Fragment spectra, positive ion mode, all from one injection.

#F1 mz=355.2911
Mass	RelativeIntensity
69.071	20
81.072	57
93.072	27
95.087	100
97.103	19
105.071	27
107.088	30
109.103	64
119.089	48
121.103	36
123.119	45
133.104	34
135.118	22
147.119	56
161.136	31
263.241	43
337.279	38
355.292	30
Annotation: Fragments with one fitting formula: 135.118 C10H15+, 105.071 C8H9+. RT 6.3 min.

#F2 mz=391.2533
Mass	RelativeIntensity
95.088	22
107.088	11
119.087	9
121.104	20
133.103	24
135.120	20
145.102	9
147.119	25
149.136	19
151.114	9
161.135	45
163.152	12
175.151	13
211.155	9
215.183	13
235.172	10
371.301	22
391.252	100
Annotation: Fragments with one fitting formula: 145.102 C11H13+, 119.087 C9H11+. RT 6.3 min.

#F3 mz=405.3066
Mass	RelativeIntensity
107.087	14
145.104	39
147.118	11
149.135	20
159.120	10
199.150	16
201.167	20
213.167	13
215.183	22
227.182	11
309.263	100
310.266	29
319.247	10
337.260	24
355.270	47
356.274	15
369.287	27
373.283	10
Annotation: Neutral losses: CH4O to 373.283, 2 H2O to 369.287. Fragments with one fitting formula: 107.087 C8H11+. RT 6.6 min.

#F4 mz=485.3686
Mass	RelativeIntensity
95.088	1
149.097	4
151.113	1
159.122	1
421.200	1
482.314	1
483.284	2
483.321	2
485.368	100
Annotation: Fragments with one fitting formula: 151.113 C10H15O+, 149.097 C10H13O+. RT 6.7 min.

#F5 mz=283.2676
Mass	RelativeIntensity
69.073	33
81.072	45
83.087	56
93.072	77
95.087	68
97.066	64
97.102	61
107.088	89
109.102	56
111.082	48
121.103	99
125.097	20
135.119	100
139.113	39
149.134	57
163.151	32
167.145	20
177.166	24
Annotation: Not annotated. RT 7.2 min.

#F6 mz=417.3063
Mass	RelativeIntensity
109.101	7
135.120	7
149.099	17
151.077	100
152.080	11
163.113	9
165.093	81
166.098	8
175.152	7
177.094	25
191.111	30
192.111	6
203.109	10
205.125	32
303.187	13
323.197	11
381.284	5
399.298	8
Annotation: Fragments with one fitting formula: 163.113 C11H15O+, 151.077 C9H11O2+, 109.101 C8H13+. RT 7.2 min.

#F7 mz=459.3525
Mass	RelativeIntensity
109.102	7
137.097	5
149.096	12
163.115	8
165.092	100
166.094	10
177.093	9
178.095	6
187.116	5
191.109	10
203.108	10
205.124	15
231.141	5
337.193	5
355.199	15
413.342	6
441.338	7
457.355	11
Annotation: Fragments with one fitting formula: 165.092 C10H13O2+, 109.102 C8H13+. RT 8.1 min.

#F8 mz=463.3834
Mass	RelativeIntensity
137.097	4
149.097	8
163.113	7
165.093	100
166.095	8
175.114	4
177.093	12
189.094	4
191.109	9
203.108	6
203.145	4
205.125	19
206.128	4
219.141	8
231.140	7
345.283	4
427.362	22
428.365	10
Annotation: Neutral losses: 2 H2O to 427.362. Fragments with one fitting formula: 163.113 C11H15O+, 149.097 C10H13O+. RT 8.3 min.

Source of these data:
Organism or sample type: Mus musculus
Acquired on: impact
Run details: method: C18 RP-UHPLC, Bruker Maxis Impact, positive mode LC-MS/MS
Tags: GNPS, Metabolomics, mus musculus
